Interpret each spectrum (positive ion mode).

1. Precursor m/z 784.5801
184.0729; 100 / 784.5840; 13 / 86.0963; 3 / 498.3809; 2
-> C44H83NO8P+; most likely C44H82NO8P as [M+H]+. No structure assigned. Observed at 22.9 min.

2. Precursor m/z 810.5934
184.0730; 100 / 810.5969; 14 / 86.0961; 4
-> C46H85NO8P+; most likely C46H84NO8P as [M+H]+. No structure assigned. Observed at 23.4 min.

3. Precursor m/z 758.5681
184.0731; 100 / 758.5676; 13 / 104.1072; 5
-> Tentatively the lipid PC 34:2 (C42H80NO8P, [M+H]+). This scan alone may not settle the call. Observed at 21.0 min.
Assigned peaks: 758.5676: C42H81NO8P+ precursor; 104.1072: C5H14NO+

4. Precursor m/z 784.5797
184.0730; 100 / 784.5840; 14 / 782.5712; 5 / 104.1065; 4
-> C44H83NO8P+; most likely C44H82NO8P as [M+H]+. No structure assigned. Observed at 21.1 min.
Assigned peaks: 784.5840: C44H83NO8P+ precursor; 104.1065: C5H14NO+

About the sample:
Sample origin: Orbicella faveolata
Mass spectrometer: impact II
Study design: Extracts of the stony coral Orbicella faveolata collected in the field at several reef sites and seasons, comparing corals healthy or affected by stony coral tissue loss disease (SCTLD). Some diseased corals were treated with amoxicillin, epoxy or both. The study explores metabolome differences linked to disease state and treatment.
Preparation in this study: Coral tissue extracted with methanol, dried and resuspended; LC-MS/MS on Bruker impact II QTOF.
Run details: time: Fall; material: coral tissue extract
Project: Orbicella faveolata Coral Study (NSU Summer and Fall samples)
